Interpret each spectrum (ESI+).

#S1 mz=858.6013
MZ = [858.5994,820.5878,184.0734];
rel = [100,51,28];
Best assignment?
Likely formula C50H84NO8P ([M+H]+, ion C50H85NO8P+). Likely class: Glycerophospholipids. It comes off at 6.3 min.
Annotated peaks: 858.5994 precursor; 820.5878 C47H83NO8P+ loss of C3H2; 184.0734 C5H15NO4P+

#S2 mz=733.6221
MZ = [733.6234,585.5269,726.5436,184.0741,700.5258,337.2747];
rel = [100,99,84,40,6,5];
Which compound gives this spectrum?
Likely formula C41H85N2O6P ([M+H]+, ion C41H86N2O6P+). It comes off at 6.7 min.
Annotated peaks: 733.6234 precursor; 337.2747 C21H37O3+; 184.0741 C5H15NO4P+

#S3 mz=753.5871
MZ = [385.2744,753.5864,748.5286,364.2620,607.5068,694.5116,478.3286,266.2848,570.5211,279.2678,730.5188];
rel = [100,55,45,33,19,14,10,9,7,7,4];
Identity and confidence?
Tentatively the lipid SM 36:1;O2 (C41H83N2O6P, [M+Na]+). It comes off at 6.5 min.
Annotated peaks: 753.5864 precursor; 694.5116 C38H74NNaO6P+ loss of C3H9N; 266.2848 C18H36N+

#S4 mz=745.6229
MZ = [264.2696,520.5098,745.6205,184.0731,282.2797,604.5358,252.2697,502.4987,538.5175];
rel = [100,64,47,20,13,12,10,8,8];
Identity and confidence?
Probably SM 37:1;O2, C42H85N2O6P, as [M+H]+. It comes off at 6.8 min.
Annotated peaks: 745.6205 precursor; 538.5175 C34H68NO3+; 520.5098 C34H66NO2+; 502.4987 C34H64NO+; 282.2797 C18H36NO+; 264.2696 C18H34N+; 252.2697 C17H34N+; 184.0731 C5H15NO4P+

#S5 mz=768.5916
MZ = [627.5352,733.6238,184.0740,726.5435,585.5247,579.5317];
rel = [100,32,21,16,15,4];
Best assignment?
Ion formula probably C44H83NO7P+. It comes off at 6.7 min.
Annotated peaks: 726.5435 C41H77NO7P+ loss of C3H6; 627.5352 C41H71O4+ loss of C3H12NO3P; 585.5247 C39H69O3+ loss of C5H14NO4P; 184.0740 C5H15NO4P+

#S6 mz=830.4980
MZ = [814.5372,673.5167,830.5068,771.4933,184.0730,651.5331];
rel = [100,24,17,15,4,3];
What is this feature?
Ion formula probably C46H73NO10P+. Some main peaks are unassigned, so the spectrum may be mixed. It comes off at 6.8 min.

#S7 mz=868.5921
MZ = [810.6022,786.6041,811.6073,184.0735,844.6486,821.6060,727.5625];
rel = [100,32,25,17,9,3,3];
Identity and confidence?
Ion formula probably C51H83NO8P+. It comes off at 6.8 min.

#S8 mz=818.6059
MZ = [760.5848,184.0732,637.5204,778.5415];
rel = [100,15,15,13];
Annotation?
Ion formula probably C48H85NO7P+. A better scan would help confirm this. Some main peaks are unassigned, so the spectrum may be mixed. It comes off at 6.5 min.

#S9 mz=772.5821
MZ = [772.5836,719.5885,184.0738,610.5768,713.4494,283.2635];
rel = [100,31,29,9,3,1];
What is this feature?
Ion formula probably C43H83NO8P+. It comes off at 6.4 min.
Annotated peaks: 772.5836 precursor; 610.5768 C38H76NO4+ loss of C5H7O4P; 184.0738 C5H15NO4P+

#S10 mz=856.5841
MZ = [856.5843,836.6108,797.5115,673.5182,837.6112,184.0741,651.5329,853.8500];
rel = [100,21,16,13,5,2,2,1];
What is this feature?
Ion formula probably C48H84NNaO8P+. Likely class: Glycerophospholipids. It comes off at 6.7 min.
Annotated peaks: 856.5843 precursor; 797.5115 C45H75NaO8P+ loss of C3H9N

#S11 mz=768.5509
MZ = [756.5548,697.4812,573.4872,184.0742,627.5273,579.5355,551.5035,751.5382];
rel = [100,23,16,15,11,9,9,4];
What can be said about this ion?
Ion formula probably C43H79NO8P+. It comes off at 6.5 min.
Annotated peaks: 697.4812 C39H70O8P+ loss of C4H9N; 579.5355 C37H71O4+ loss of C6H8NO4P; 573.4872 C37H65O4+ loss of C6H14NO4P; 551.5035 C35H67O4+; 184.0742 C5H15NO4P+

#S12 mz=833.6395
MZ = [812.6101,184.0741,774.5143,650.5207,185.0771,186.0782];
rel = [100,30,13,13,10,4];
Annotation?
Ion formula probably C45H90N2O9P+. It comes off at 6.8 min.

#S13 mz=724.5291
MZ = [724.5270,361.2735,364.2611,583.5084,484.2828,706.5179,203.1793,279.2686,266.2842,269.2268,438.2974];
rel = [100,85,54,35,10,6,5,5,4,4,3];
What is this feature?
Tentatively the lipid PE O-36:5 (C41H74NO7P, [M+H]+). It comes off at 6.6 min.
Annotated peaks: 724.5270 precursor; 706.5179 C41H73NO6P+ loss of H2O; 583.5084 C39H67O3+ loss of C2H8NO4P; 484.2828 C25H43NO6P+; 364.2611 C18H39NO4P+; 361.2735 C23H37O3+; 279.2686 C19H35O+; 269.2268 C20H29+; 266.2842 C18H36N+; 203.1793 C15H23+

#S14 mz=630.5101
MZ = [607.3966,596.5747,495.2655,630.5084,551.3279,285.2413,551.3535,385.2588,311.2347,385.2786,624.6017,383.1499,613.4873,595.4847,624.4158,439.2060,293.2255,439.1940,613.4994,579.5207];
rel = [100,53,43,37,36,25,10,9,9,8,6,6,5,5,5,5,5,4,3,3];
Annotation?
Ion formula probably C39H68NO5+. Some main peaks are unassigned, so the spectrum may be mixed. It comes off at 6.8 min.

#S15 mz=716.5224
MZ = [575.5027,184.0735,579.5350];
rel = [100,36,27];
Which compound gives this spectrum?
Ion formula probably C39H75NO8P+. Likely class: Glycerophospholipids. It comes off at 6.3 min.
Annotated peaks: 579.5350 C37H71O4+ loss of C2H4NO4P; 575.5027 C37H67O4+ loss of C2H8NO4P; 184.0735 C5H15NO4P+

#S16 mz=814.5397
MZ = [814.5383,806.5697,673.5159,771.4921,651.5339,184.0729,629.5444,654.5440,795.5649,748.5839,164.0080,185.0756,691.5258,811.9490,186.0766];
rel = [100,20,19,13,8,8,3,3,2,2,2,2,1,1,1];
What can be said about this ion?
Ion formula probably C45H78NNaO8P+. It comes off at 6.8 min.

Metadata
Run details: run type: pooled QC
Data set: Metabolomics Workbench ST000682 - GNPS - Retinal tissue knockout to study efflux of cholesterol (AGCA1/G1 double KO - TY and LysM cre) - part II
